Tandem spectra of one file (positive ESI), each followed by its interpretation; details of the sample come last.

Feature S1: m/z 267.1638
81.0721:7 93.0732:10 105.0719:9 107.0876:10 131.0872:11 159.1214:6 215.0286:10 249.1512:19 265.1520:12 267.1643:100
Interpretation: Mass differences fit H2O to 249.1512. Small ions: 107.0876 C8H11+. Observed at 331 s.

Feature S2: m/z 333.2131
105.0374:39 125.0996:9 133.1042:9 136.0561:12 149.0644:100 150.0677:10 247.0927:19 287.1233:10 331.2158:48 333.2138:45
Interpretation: No confident match or formula. Observed at 335 s.

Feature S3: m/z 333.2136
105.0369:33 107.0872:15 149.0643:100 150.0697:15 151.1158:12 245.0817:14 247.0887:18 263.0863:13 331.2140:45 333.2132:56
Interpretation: Small ions: 107.0872 C8H11+. Observed at 333 s.

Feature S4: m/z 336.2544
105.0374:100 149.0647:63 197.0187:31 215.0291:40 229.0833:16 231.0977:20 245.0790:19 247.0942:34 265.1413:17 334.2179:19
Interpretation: Ion formula probably C20H34NO3+. This scan alone may not settle the call. Some main peaks are unassigned, so the spectrum may be mixed. Observed at 366 s.

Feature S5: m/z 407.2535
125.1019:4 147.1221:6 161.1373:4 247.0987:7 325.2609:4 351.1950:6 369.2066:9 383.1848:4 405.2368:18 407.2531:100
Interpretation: No annotation. Observed at 343 s.

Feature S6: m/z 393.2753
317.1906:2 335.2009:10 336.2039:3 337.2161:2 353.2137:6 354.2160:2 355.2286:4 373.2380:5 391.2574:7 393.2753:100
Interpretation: No confident match or formula. Observed at 370 s.

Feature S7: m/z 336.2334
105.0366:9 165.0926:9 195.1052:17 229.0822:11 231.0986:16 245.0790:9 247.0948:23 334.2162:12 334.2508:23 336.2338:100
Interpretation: Unknown. Observed at 341 s.

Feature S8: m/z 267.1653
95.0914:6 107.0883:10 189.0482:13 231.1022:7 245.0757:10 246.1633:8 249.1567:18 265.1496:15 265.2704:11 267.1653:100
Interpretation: Mass differences fit H2O to 249.1567. Observed at 341 s.

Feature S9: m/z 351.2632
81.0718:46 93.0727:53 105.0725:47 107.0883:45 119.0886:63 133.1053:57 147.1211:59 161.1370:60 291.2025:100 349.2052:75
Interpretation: Small ions: 81.0718 C6H9+. Observed at 330 s.

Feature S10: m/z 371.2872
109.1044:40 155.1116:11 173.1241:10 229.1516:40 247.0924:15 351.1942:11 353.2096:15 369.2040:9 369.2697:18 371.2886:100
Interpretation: Unknown. Observed at 337 s.

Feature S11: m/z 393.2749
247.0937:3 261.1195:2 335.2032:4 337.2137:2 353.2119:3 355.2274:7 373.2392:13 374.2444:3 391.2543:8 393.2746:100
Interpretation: Mass differences fit C4H8 to 337.2137. Observed at 366 s.

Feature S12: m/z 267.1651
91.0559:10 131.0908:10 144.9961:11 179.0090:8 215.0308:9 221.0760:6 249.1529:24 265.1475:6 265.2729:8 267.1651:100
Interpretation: Mass differences fit H2O to 249.1529. Candidate ion formulas, none certain: C12H27O4S+ (score 0.23, explains 53%). Observed at 340 s.

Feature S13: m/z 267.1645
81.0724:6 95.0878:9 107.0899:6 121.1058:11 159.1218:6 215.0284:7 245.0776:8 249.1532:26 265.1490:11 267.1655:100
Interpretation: Mass differences fit H2O to 249.1532, C6H10O4 to 121.1058. Observed at 334 s.

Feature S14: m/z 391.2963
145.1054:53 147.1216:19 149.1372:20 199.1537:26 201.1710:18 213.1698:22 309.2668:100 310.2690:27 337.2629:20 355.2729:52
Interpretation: Mass differences fit 2 H2O to 355.2729, 3 H2O to 337.2629. Observed at 338 s.

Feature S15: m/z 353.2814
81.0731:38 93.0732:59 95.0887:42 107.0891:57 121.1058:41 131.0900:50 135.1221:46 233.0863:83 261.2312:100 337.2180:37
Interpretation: Ion formula probably C20H37N2O3+. This ion alone may not settle the call. Some main peaks are unassigned, so the spectrum may be mixed. Observed at 371 s.

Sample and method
Source: Homo sapiens
Instrument: impact
This injection: method: C18 reverse phase, positive ESI, Bruker Maxis Impact; extract: methanol-water (1:1); clinical group: type 1 diabetes; material: feces
Dataset: SEED Grants - - Fecal
Keywords: GNPS, SEED Grants, Metabolomics, Fecal
